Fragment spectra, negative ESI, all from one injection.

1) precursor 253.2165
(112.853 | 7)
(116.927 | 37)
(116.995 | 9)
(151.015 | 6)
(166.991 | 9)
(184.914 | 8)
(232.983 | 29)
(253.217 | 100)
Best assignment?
Best ion formula, uncertain: C16H29O2-. May be an in-source fragment. The spectrum may be mixed. Retention 504 s. Energy setting: 40.

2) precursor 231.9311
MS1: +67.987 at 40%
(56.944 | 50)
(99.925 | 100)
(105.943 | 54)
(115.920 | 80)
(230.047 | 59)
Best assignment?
Reads as inorganic or metal-containing ion. (p = 0.65). Retention 501 s. Energy setting: 40.

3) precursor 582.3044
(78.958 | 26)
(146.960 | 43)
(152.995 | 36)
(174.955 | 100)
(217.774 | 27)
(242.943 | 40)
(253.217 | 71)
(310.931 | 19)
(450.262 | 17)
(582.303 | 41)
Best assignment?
Best ion formula, uncertain: C26H49NO11P-. The spectrum may be mixed. Retention 503 s. Energy setting: 40.

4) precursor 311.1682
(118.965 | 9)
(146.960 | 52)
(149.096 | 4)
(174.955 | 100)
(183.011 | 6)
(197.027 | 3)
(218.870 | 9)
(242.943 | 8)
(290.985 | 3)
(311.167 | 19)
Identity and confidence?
Composition C17H27O3S-; not identified further. A better scan would help confirm this. Some main peaks are unassigned, so the spectrum may be mixed. The spectrum may be mixed. Retention 504 s. Energy setting: 40.

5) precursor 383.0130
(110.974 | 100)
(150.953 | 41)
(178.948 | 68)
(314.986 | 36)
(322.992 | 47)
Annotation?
Reads as inorganic or metal-containing ion. (p = 0.65) The spectrum may be mixed. Retention 504 s. Energy setting: 40.

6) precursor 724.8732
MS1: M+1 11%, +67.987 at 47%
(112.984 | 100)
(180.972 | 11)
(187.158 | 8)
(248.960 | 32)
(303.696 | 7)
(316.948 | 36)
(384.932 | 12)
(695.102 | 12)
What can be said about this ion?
Likely salt cluster ion: C11H7O18F6Na8-. (p = 0.87). Retention 503 s. Energy setting: 40.

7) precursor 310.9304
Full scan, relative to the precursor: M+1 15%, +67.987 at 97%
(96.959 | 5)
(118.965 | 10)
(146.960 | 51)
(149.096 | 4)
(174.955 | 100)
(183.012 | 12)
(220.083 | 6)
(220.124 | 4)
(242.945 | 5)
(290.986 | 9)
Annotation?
Reads as inorganic or metal-containing ion. (p = 0.80). Retention 511 s. Energy setting: 40.

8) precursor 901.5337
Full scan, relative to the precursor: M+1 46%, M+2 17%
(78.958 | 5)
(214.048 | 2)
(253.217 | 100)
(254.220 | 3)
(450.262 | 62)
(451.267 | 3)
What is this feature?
Best ion formula, uncertain: C42H83N2O14P2-. (p = 0.85). Retention 511 s. Energy setting: 40.
Peak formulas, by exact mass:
78.958 O3P-
253.217 C16H29O2-

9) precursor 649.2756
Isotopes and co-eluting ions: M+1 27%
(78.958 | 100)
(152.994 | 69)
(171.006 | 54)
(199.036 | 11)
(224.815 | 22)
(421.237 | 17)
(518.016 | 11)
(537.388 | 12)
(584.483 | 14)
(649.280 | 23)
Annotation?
Candidate ion formulas, none certain: C33H46O11P-, score 0.49. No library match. Retention 503 s. Energy setting: 40.

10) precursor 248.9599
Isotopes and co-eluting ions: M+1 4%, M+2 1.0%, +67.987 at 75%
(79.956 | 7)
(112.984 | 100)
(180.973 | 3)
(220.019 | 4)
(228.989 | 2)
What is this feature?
Composition C10H2O6P-; not identified further. May be an in-source fragment. Some main peaks are unassigned, so the spectrum may be mixed. Retention 506 s. Energy setting: 40.

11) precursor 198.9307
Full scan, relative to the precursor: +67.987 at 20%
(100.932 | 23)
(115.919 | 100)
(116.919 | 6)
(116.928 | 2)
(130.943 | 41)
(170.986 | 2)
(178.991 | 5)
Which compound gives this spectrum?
Reads as inorganic or metal-containing ion. (p = 0.80). Retention 502 s. Energy setting: 40.

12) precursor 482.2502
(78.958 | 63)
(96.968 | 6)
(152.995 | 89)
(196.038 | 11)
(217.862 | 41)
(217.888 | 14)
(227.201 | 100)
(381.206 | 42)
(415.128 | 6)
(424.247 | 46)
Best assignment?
Ion C21H41NO9P-, likely [M-H]- of C21H42NO9P; structure open. (p = 0.78) The spectrum may be mixed. Retention 511 s. Energy setting: 40.
Chance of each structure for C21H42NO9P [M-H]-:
CCCCCCCCCCCCCC(=O)OCC(O)COP(=O)(O)OCCNCC(=O)O (in silico), p=0.12
CCCCCCCCCCCCCC(=O)OCC(O)COP(=O)(O)OC(C)C(N)C(=O)O, p=0.04
something else, p=0.84
Peak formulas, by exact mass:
78.958 O3P-
96.968 H2O4P-
152.995 C3H6O5P-
227.201 C14H27O2-
424.247 C19H39NO7P- loss of C2H2O2

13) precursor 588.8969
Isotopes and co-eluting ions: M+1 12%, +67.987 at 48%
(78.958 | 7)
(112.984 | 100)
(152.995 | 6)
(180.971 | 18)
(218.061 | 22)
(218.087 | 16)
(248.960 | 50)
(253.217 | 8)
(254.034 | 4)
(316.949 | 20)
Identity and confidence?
Reads as inorganic or metal-containing ion. (p = 0.80). Retention 506 s. Energy setting: 40.

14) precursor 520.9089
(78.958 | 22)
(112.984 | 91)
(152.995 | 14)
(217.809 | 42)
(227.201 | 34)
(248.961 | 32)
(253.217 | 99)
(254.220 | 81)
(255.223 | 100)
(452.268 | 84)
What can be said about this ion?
Reads as inorganic or metal-containing ion. A better scan would help confirm this. (p = 0.78) The spectrum may be mixed. Retention 511 s. Energy setting: 40.

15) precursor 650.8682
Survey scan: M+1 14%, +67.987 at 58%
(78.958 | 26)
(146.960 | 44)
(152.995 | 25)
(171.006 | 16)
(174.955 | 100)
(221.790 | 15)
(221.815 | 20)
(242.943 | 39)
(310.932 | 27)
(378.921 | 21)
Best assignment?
Reads as inorganic or metal-containing ion. (p = 0.80). Retention 503 s. Energy setting: 40.

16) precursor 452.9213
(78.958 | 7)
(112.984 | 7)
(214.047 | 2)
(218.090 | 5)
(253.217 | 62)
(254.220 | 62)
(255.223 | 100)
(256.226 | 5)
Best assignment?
Reads as inorganic or metal-containing ion. A better scan would help confirm this. (p = 0.78) The spectrum may be mixed. Retention 511 s. Energy setting: 40.

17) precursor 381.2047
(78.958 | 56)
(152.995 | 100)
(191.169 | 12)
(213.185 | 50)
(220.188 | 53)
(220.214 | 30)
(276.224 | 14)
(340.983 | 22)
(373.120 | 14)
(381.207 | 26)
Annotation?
Tentatively the lipid LPA 14:0 (C17H35O7P, [M-H]-). (p = 0.51) The spectrum may be mixed. Retention 504 s. Energy setting: 40.
Peak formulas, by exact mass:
78.958 O3P-
152.995 C3H6O5P-
213.185 C13H25O2-

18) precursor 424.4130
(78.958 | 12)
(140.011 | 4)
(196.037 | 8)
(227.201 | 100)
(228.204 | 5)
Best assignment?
Candidate ion formulas, none certain: C27H54NO2-, score 0.68. The first would be C27H55NO2 as [M-H]-. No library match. The spectrum may be mixed. Retention 504 s. Energy setting: 40.

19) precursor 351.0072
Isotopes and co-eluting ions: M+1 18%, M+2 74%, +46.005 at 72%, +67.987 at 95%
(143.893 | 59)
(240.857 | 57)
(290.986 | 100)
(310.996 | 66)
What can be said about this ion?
Reads as inorganic or metal-containing ion. A better scan would help confirm this. (p = 0.78). Retention 503 s. Energy setting: 40.

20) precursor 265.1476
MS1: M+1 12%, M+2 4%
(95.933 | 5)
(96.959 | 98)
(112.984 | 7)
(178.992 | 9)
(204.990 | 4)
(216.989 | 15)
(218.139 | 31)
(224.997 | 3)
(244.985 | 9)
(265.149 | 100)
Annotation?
Likely Dodecyl sulfate, CCCCCCCCCCCCOS(=O)(=O)O or a close isomer (C12H26O4S, [M-H]-). Likely class: Organic sulfuric acids and derivatives. (p = 0.87). Retention 503 s. Energy setting: 40.
Chance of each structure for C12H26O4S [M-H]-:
Dodecyl sulfate, CCCCCCCCCCCCOS(=O)(=O)O, p=0.87
something else, p=0.13
Peak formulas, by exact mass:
96.959 HO4S-
265.149 C12H25O4S- (precursor)

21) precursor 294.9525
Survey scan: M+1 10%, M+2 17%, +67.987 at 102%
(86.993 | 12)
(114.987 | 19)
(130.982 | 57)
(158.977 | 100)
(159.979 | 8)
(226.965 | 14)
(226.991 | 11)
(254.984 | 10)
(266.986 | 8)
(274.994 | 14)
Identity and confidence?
Reads as inorganic or metal-containing ion. (p = 0.80). Retention 505 s. Energy setting: 40.

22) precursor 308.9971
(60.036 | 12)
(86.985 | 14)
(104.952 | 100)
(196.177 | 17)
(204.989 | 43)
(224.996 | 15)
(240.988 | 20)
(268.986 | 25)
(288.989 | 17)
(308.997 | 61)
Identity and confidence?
Best ion formula, uncertain: C12H3F6O3-. Some main peaks are unassigned, so the spectrum may be mixed. The spectrum may be mixed. Retention 503 s. Energy setting: 40.

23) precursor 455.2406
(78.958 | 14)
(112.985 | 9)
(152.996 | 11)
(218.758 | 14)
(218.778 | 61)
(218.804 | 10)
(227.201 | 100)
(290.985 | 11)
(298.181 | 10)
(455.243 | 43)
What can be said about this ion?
Likely the lipid LPG 14:0 (C20H41O9P, [M-H]-). (p = 0.74) The spectrum may be mixed. Retention 504 s. Energy setting: 40.
Peak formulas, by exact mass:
78.958 O3P-
152.996 C3H6O5P-
227.201 C14H27O2-
455.243 C20H40O9P- (precursor)

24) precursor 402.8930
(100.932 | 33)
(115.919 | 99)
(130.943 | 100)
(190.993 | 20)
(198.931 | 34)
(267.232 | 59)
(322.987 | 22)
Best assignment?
Reads as inorganic or metal-containing ion. (p = 0.80) The spectrum may be mixed. Retention 501 s. Energy setting: 40.

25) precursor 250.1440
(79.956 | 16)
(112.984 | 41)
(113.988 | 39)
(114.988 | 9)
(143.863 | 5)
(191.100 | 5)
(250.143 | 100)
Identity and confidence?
Reads as inorganic or metal-containing ion. A better scan would help confirm this. (p = 0.78) The spectrum may be mixed. Retention 503 s. Energy setting: 40.

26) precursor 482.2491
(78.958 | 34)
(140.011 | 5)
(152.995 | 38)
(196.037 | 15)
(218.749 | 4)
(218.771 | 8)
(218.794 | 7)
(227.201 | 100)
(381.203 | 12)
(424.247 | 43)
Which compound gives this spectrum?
Ion C21H41NO9P-, likely [M-H]- of C21H42NO9P; structure open. (p = 0.77) The spectrum may be mixed. Retention 508 s. Energy setting: 40.
Chance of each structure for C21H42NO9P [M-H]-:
CCCCCCCCCCCCCC(=O)OCC(O)COP(=O)(O)OCCNCC(=O)O (in silico), p=0.12
CCCCCCCCCCCCCC(=O)OCC(O)COP(=O)(O)OC(C)C(N)C(=O)O, p=0.04
something else, p=0.84
Peak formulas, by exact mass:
78.958 O3P-
140.011 C2H7NO4P-
152.995 C3H6O5P-
227.201 C14H27O2-
381.203 C17H34O7P-
424.247 C19H39NO7P- loss of C2H2O2

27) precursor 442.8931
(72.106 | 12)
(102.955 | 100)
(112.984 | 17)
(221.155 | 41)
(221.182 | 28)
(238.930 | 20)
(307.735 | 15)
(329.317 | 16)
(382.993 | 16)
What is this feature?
Reads as inorganic or metal-containing ion. A better scan would help confirm this. (p = 0.78) The spectrum may be mixed. Retention 504 s. Energy setting: 40.

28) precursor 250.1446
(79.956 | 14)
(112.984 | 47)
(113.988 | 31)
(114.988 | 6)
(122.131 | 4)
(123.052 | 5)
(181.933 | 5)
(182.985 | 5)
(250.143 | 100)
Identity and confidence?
Reads as inorganic or metal-containing ion. A better scan would help confirm this. (p = 0.78) The spectrum may be mixed. Retention 502 s. Energy setting: 40.

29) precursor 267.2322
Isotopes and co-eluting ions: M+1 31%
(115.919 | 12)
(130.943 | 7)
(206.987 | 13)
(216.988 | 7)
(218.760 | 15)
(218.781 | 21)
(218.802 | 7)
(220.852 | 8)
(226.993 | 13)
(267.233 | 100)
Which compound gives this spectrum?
Best ion formula, uncertain: C17H31O2-. A better scan would help confirm this. Retention 509 s. Energy setting: 40.

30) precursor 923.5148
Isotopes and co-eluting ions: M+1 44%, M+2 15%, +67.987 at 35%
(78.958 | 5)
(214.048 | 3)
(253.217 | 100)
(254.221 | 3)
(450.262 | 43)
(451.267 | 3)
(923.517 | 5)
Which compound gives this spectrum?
Best ion formula, uncertain: C42H82N2NaO14P2-. This ion alone may not settle the call. (p = 0.80). Retention 511 s. Energy setting: 40.
Peak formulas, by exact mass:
78.958 O3P-
253.217 C16H29O2-
923.517 C42H82N2NaO14P2- (precursor)

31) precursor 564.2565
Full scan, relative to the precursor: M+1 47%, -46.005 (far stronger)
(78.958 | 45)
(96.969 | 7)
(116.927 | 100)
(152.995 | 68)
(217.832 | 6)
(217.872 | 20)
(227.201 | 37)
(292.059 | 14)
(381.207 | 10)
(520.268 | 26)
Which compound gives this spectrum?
Best ion formula, uncertain: C23H44NNaO11P-. This ion alone may not settle the call. Retention 506 s. Energy setting: 40.

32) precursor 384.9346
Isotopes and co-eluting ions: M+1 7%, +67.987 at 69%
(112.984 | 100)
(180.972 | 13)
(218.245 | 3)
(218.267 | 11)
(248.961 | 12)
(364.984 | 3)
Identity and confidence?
Likely salt cluster ion: C6O6F9Na2-. (p = 0.96). Retention 507 s. Energy setting: 40.

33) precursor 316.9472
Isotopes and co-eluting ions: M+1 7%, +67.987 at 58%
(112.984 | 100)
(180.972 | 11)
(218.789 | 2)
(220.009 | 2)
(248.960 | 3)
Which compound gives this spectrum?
Best ion formula, uncertain: C13H2O8P-. May be an in-source fragment. Some main peaks are unassigned, so the spectrum may be mixed. Retention 507 s. Energy setting: 40.

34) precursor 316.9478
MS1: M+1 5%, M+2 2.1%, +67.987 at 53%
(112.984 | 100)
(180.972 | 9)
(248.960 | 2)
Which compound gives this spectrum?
Best ion formula, uncertain: C13H2O8P-. May be an in-source fragment. Some main peaks are unassigned, so the spectrum may be mixed. Retention 502 s. Energy setting: 40.

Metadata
Organism: Edwardsiella tarda
Instrument: Agilent 6470A
Preparation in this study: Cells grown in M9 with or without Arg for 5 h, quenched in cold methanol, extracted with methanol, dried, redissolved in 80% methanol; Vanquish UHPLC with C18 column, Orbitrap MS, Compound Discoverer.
Sample: material: Bacterial cells; time: 5 h; strain: ATCC 15947; medium: M9 minimal medium; treatment: exogenous L-arginine
Study: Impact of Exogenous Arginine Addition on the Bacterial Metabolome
